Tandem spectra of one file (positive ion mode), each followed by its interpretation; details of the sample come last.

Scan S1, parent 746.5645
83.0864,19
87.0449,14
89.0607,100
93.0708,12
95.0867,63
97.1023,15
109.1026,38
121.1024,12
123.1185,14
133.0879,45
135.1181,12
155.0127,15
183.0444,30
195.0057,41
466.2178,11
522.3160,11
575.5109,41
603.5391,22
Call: Ion formula probably C37H80NO13+. A better scan would help confirm this. Retention time: 15.5 min.

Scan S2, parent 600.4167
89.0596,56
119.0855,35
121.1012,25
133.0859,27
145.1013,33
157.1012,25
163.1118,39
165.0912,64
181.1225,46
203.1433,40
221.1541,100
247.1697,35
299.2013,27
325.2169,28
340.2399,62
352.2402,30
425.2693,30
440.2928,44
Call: Fragments with one fitting formula: 165.0912 C10H13O2+, 163.1118 C11H15O+, 157.1012 C12H13+, 145.1013 C11H13+, 133.0859 C6H13O3+, 121.1012 C9H13+, 119.0855 C9H11+, 89.0596 C4H9O2+. Retention time: 15.5 min.

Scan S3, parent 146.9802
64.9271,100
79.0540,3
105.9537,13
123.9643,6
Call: Reads as inorganic or metal-containing ion. A better scan would help confirm this. Retention time: 15.5 min.

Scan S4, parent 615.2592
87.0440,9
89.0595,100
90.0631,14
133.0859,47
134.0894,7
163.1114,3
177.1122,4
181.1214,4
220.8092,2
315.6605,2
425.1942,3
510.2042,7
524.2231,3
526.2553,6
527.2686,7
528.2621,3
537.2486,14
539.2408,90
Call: Fragments with one fitting formula: 133.0859 C6H13O3+, 89.0595 C4H9O2+, 87.0440 C4H7O2+. Retention time: 15.5 min.

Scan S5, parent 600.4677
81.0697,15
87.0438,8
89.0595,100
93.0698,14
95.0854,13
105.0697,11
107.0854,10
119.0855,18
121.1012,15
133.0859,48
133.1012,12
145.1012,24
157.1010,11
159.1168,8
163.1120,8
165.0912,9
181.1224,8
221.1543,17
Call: Likely Polidocanol, CCCCCCCCCCCCOCCOCCOCCOCCOCCOCCOCCOCCOCCO or a close isomer (C30H62O10, [M+NH4]+). A better scan would help confirm this. Retention time: 15.4 min.
Structure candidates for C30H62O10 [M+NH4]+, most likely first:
  Polidocanol, CCCCCCCCCCCCOCCOCCOCCOCCOCCOCCOCCOCCOCCO: 0.43
  something else: 0.57
Peak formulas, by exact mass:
  181.1224: C11H17O2+
  165.0912: C10H13O2+
  163.1120: C11H15O+
  159.1168: C12H15+
  157.1010: C12H13+
  145.1012: C11H13+
  133.1012: C10H13+
  133.0859: C6H13O3+
  121.1012: C9H13+
  119.0855: C9H11+
  107.0854: C8H11+
  105.0697: C8H9+
  95.0854: C7H11+
  93.0698: C7H9+
  89.0595: C4H9O2+
  87.0438: C4H7O2+
  81.0697: C6H9+

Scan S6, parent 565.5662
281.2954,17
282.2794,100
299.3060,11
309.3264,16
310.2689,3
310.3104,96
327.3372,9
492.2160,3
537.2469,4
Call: Likely N-[2-(hexadecanoylamino)ethyl]octadecanamide, CCCCCCCCCCCCCCCCCC(=O)NCCNC(=O)CCCCCCCCCCCCCCC or a close isomer (C36H72N2O2, [M+H]+). Likely class: Fatty Acyls. Retention time: 15.5 min.
Structure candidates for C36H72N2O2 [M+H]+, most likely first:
  N-[2-(hexadecanoylamino)ethyl]octadecanamide, CCCCCCCCCCCCCCCCCC(=O)NCCNC(=O)CCCCCCCCCCCCCCC: 0.73
  something else: 0.27
Peak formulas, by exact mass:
  327.3372: C20H43N2O+
  310.3104: C20H40NO+
  309.3264: C20H41N2+
  299.3060: C18H39N2O+
  282.2794: C18H36NO+
  281.2954: C18H37N2+

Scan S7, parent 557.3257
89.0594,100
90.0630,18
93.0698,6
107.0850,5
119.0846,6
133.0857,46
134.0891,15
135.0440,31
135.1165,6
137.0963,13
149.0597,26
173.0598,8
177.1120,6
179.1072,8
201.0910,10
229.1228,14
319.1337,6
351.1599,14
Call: Fragments with one fitting formula: 137.0963 C9H13O+, 135.1165 C10H15+, 133.0857 C6H13O3+, 119.0846 C9H11+, 107.0850 C8H11+, 93.0698 C7H9+, 89.0594 C4H9O2+. Retention time: 15.5 min.

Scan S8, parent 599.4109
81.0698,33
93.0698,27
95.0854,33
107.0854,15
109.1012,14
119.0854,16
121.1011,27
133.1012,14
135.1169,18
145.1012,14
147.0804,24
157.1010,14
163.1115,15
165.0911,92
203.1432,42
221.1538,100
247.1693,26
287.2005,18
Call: Ion formula probably C40H55O4+. Retention time: 15.5 min.
Peak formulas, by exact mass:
  287.2005: C19H27O2+
  247.1693: C16H23O2+
  221.1538: C14H21O2+
  203.1432: C14H19O+
  165.0911: C10H13O2+
  163.1115: C11H15O+
  157.1010: C12H13+
  147.0804: C10H11O+
  145.1012: C11H13+
  135.1169: C10H15+
  133.1012: C10H13+
  121.1011: C9H13+
  119.0854: C9H11+
  109.1012: C8H13+
  107.0854: C8H11+
  95.0854: C7H11+
  93.0698: C7H9+
  81.0698: C6H9+

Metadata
Organism: Piper
Mass spectrometer: Orbitrap ID-X
Preparation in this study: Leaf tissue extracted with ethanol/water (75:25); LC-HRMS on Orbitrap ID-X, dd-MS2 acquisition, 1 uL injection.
This injection: extract: ethanol/water 75:25; method: LC-HRMS Orbitrap ID-X, dd-MS2, 1 uL injection; material: leaf
Data set: Piper Plants LC-HRMS Screening
